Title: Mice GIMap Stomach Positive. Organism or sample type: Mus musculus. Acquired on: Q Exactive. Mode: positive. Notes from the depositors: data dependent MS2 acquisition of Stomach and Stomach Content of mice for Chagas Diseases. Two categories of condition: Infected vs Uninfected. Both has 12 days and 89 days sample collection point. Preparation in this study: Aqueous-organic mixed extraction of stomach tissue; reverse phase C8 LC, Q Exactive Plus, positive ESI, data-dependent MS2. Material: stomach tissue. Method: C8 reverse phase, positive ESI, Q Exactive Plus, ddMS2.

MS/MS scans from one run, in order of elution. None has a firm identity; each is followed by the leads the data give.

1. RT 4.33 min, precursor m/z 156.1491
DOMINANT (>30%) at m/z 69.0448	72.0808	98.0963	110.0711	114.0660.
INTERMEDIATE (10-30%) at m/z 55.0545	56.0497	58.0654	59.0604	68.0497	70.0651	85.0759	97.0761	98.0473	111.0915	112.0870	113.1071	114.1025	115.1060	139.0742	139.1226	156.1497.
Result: Ion C8H18N3+, likely [M+H]+ of C8H17N3; structure open. Estimated probability 0.81.
Peak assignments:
  156.1497 precursor
  139.1226 C8H15N2+ (NH3 lost)
  114.1025 C5H12N3+ (C3H6 lost)
  113.1071 C6H13N2+ (C2H5N lost)
  112.0870 C5H10N3+ (C3H8 lost)
  111.0915 C6H11N2+ (C2H7N lost)
  98.0963 C6H12N+ (C2H6N2 lost)
  97.0761 C5H9N2+ (C3H9N lost)
  85.0759 C4H9N2+ (C4H9N lost)
  72.0808 C4H10N+ (C4H8N2 lost)
  70.0651 C4H8N+ (C4H10N2 lost)
  69.0448 C3H5N2+ (C5H13N lost)
  68.0497 C4H6N+ (C4H12N2 lost)
  59.0604 C2H7N2+ (C6H11N lost)
  58.0654 C3H8N+ (C5H10N2 lost)
  56.0497 C3H6N+
  55.0545 C4H7+

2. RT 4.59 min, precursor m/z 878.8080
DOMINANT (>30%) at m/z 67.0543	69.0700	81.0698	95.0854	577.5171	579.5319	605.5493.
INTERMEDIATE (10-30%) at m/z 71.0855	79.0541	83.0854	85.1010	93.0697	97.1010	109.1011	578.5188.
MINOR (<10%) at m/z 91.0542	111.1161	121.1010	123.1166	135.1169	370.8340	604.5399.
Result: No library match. Formula: undetermined. Low-mass fragments fit 135.1169 C10H15+, 123.1166 C9H15+, 109.1011 C8H13+, 97.1010 C7H13+, 95.0854 C7H11+, 93.0697 C7H9+, 85.1010 C6H13+, 83.0854 C6H11+, 81.0698 C6H9+, 79.0541 C6H7+, 71.0855 C5H11+, 69.0700 C5H9+, 67.0543 C5H7+.

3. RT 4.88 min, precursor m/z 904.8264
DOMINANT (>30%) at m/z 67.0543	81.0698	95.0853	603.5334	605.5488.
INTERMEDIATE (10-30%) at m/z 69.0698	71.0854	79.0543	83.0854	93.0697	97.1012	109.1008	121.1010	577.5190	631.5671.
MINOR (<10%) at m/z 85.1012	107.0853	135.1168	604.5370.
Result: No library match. Formula: undetermined. Low-mass fragments fit 135.1168 C10H15+, 121.1010 C9H13+, 109.1008 C8H13+, 107.0853 C8H11+, 97.1012 C7H13+, 95.0853 C7H11+, 93.0697 C7H9+, 85.1012 C6H13+, 83.0854 C6H11+, 81.0698 C6H9+, 79.0543 C6H7+, 71.0854 C5H11+, 69.0698 C5H9+, 67.0543 C5H7+.

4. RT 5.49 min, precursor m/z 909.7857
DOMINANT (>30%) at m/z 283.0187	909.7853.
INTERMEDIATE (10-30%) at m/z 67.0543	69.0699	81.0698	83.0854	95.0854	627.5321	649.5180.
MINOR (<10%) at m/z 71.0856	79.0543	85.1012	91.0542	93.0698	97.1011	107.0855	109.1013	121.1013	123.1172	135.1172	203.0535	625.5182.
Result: Best ion formula, uncertain: C57H106NaO6+. Estimated probability 0.67.
Peak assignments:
  909.7853 precursor
  135.1172 C10H15+
  123.1172 C9H15+
  121.1013 C9H13+
  109.1013 C8H13+
  107.0855 C8H11+
  97.1011 C7H13+
  95.0854 C7H11+
  93.0698 C7H9+
  91.0542 C7H7+
  85.1012 C6H13+
  83.0854 C6H11+
  81.0698 C6H9+
  79.0543 C6H7+
  71.0856 C5H11+
  69.0699 C5H9+
  67.0543 C5H7+

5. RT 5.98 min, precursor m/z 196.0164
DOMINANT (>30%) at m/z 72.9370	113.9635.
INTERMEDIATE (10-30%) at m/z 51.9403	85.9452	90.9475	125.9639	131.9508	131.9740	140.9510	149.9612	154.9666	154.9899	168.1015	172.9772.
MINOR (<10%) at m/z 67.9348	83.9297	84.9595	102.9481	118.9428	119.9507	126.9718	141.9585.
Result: Likely inorganic or metal-containing ion. Estimated probability 0.80.

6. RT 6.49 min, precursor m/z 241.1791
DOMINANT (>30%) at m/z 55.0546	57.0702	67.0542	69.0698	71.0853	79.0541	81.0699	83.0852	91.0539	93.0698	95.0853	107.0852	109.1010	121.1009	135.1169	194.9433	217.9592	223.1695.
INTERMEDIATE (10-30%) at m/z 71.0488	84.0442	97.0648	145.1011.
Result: Ion formula C14H25O3+; adduct and structure open. Estimated probability 0.99.
Peak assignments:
  223.1695 C14H23O2+ (H2O lost)
  145.1011 C11H13+ (C3H12O3 lost)
  135.1169 C10H15+
  121.1009 C9H13+
  109.1010 C8H13+
  107.0852 C8H11+
  97.0648 C6H9O+
  95.0853 C7H11+
  93.0698 C7H9+
  91.0539 C7H7+
  83.0852 C6H11+
  81.0699 C6H9+
  79.0541 C6H7+
  71.0853 C5H11+
  71.0488 C4H7O+
  69.0698 C5H9+
  67.0542 C5H7+
  57.0702 C4H9+
  55.0546 C4H7+

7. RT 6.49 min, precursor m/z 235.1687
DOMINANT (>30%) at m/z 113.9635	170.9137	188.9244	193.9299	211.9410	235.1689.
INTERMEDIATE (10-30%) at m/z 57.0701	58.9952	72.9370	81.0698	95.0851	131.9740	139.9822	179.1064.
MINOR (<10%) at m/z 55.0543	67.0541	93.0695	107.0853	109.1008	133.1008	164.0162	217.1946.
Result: Ion C15H23O2+, likely [M+H]+ of C15H22O2; structure open.

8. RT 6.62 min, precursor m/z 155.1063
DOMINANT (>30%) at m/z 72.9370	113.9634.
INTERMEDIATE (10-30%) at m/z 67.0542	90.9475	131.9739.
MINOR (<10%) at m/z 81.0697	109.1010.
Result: Ion C9H15O2+, likely [M+H]+ of C9H14O2; structure open. Much of the strong signal is not assigned to this ion.

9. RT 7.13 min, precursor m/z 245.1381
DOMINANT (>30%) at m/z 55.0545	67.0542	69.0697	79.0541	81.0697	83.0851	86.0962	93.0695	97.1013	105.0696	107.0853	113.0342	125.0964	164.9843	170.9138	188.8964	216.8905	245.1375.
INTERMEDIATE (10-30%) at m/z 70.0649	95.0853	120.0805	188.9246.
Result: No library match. Formula: undetermined. Precursor loses C6H10O5 to 83.0851. Low-mass fragments fit 125.0964 C8H13O+, 120.0805 C8H10N+, 107.0853 C8H11+, 97.1013 C7H13+, 95.0853 C7H11+, 93.0695 C7H9+, 86.0962 C5H12N+, 83.0851 C6H11+, 81.0697 C6H9+, 79.0541 C6H7+, 70.0649 C4H8N+, 69.0697 C5H9+, 67.0542 C5H7+, 55.0545 C4H7+. Often a marker: 120.0805 (phenylalanine immonium), 86.0962 (leucine or isoleucine immonium), 70.0649 (proline immonium); isomers are possible.

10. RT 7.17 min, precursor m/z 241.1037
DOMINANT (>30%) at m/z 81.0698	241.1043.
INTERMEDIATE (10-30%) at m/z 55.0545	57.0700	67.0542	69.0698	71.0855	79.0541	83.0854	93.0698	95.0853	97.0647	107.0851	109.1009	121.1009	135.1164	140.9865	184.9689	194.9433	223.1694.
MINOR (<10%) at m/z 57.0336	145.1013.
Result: Ion C10H18NaO5+, likely [M+Na]+ of C10H18O5; structure open. Estimated probability 0.74.
Peak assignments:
  241.1043 precursor
  121.1009 C9H13+
  109.1009 C8H13+
  107.0851 C8H11+
  97.0647 C6H9O+
  95.0853 C7H11+
  93.0698 C7H9+
  83.0854 C6H11+
  81.0698 C6H9+
  79.0541 C6H7+
  71.0855 C5H11+
  69.0698 C5H9+
  67.0542 C5H7+
  57.0700 C4H9+
  57.0336 C3H5O+
  55.0545 C4H7+

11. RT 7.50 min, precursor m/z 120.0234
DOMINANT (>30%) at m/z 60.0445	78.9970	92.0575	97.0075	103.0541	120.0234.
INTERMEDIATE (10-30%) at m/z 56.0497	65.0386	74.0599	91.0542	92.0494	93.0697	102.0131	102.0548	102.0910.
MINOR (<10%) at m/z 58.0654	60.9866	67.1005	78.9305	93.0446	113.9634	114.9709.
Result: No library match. Formula: undetermined. Precursor loses H2O to 102.0131. Low-mass fragments fit 60.0445 C2H6NO+.
